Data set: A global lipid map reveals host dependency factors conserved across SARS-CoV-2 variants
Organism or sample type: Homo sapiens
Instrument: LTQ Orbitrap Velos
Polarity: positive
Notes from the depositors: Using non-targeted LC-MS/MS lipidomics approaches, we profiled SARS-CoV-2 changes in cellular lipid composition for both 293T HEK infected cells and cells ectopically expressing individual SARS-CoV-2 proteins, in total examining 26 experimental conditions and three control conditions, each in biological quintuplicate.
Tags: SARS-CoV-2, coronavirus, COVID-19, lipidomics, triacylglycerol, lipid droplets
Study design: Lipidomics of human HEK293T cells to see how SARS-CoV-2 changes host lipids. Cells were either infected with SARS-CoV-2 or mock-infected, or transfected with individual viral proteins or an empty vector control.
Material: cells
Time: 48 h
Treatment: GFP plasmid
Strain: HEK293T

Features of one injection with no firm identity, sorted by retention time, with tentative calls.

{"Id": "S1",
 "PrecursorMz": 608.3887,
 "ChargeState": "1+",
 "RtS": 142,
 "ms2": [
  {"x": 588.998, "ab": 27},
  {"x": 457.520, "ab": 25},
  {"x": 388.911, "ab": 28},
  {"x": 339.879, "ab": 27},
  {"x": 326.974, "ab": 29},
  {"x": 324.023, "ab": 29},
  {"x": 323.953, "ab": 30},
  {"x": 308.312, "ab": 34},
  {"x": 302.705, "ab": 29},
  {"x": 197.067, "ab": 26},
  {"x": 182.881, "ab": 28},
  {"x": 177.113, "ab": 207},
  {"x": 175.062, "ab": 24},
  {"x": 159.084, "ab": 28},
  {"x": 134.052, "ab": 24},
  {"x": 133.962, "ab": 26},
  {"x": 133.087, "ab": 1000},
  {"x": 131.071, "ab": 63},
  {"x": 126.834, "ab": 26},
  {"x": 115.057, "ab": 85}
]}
[M+NH4]+ of C26H54O14, probably HO-PEG13-OH, OCCOCCOCCOCCOCCOCCOCCOCCOCCOCCOCCOCCOCCO. Likely class: Organooxygen compounds. This scan alone may not settle the call.
Assigned peaks: 131.071: C6H11O3+; 133.087: C6H13O3+ (piece *CCOCCOCCO); 177.113: C8H17O4+ (piece *CCOCCOCCOCCO)
Candidates for C26H54O14 [M+NH4]+, with the chance of each: 73% HO-PEG13-OH, OCCOCCOCCOCCOCCOCCOCCOCCOCCOCCOCCOCCOCCO; 27% something else

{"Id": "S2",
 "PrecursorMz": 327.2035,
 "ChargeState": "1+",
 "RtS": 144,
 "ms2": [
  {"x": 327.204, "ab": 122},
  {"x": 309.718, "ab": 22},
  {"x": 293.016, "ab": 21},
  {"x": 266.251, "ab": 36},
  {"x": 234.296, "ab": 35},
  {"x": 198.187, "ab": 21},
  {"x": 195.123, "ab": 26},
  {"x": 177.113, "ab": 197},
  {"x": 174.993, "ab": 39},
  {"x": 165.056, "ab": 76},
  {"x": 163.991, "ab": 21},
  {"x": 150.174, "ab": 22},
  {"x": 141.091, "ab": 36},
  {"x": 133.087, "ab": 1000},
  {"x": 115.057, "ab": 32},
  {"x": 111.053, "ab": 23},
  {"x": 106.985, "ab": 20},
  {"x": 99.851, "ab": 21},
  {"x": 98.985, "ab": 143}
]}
[M+H]+ of C14H30O8; best candidate, uncertain: heptaethylene glycol, OCCOCCOCCOCCOCCOCCOCCO. This scan alone may not settle the call.
Assigned peaks: 133.087: C6H13O3+; 165.056: C9H9O3+; 177.113: C8H17O4+; 327.204: C14H31O8+ (precursor)
Candidates for C14H30O8 [M+H]+, with the chance of each: 54% heptaethylene glycol, OCCOCCOCCOCCOCCOCCOCCO; 46% something else

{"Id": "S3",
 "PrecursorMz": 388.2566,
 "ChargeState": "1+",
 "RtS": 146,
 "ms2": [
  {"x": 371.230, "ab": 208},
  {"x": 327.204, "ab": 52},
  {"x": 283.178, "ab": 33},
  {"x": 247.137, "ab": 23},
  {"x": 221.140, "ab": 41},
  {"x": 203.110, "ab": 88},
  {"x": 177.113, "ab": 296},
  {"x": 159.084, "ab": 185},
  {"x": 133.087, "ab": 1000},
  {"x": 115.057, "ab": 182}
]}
[M+NH4]+ of C16H34O9, probably Octaethylene glycol, OCCOCCOCCOCCOCCOCCOCCOCCO. Likely class: Organooxygen compounds.
Assigned peaks: 133.087: C6H13O3+ (piece *CCOCCOCCO); 177.113: C8H17O4+ (piece *CCOCCOCCOCCO); 327.204: C14H31O8+ (piece *OCCOCCOCCOCCOCCOCCOCCO); 371.230: C16H35O9+ (NH3 lost)
Candidates for C16H34O9 [M+NH4]+, with the chance of each: 89% Octaethylene glycol, OCCOCCOCCOCCOCCOCCOCCOCCO; 11% something else

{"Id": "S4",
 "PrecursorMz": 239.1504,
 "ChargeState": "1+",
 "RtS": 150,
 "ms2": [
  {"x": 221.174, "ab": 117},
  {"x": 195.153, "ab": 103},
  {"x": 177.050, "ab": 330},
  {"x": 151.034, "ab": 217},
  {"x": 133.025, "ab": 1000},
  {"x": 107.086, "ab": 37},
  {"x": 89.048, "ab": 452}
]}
The ion is C10H23O6+. This scan alone may not settle the call. Much of the strong signal is not assigned to this ion.

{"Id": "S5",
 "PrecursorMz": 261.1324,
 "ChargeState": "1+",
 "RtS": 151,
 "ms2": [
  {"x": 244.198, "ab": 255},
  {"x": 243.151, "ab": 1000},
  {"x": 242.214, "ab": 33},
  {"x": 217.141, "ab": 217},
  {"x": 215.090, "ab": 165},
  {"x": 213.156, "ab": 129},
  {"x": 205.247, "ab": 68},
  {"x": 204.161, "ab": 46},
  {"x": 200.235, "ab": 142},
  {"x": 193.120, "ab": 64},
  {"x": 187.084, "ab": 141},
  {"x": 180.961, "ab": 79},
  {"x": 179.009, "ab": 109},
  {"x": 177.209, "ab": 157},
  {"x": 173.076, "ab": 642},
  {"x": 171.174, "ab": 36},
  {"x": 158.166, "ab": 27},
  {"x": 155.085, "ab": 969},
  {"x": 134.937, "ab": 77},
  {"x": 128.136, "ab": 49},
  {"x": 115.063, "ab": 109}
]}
The ion is C10H22NaO6+. Another ion of the same compound would help confirm this. Much of the strong signal is not assigned to this ion.

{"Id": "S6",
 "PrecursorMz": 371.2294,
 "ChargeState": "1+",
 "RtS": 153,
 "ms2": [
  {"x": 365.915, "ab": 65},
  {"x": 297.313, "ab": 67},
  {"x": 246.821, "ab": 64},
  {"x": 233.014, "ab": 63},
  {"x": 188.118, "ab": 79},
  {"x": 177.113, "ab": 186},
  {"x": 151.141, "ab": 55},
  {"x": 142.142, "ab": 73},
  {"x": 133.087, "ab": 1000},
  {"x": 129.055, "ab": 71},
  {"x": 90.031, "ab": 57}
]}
Tentative composition C16H35O9+.
Assigned peaks: 129.055: C6H9O3+; 133.087: C6H13O3+; 177.113: C8H17O4+

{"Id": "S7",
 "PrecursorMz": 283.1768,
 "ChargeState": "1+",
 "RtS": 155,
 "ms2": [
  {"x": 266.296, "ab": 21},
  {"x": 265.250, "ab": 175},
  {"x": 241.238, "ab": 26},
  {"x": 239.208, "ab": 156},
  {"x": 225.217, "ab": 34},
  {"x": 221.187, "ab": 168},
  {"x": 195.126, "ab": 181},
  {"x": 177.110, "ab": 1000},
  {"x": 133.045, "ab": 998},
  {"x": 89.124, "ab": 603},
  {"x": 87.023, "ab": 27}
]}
The ion is C12H27O7+. This scan alone may not settle the call. Much of the strong signal is not assigned to this ion.

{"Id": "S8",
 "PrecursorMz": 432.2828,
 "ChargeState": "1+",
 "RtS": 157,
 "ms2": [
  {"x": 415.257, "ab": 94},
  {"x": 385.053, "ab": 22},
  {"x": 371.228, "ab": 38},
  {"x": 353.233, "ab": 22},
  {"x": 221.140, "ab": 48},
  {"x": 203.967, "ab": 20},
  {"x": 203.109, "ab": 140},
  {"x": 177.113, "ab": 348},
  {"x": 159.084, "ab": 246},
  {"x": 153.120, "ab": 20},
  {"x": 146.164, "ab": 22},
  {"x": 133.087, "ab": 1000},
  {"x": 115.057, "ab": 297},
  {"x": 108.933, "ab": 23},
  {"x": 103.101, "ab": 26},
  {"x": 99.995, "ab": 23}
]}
[M+NH4]+ of C18H38O10, probably Nonaethylene glycol, OCCOCCOCCOCCOCCOCCOCCOCCOCCO. Likely class: Organooxygen compounds.
Assigned peaks: 133.087: C6H13O3+ (piece *CCOCCOCCO); 177.113: C8H17O4+ (piece *CCOCCOCCOCCO); 221.140: C10H21O5+ (piece *CCOCCOCCOCCOCCO); 415.257: C18H39O10+ (NH3 lost)
Candidates for C18H38O10 [M+NH4]+, with the chance of each: 79% Nonaethylene glycol, OCCOCCOCCOCCOCCOCCOCCOCCOCCO; 21% something else
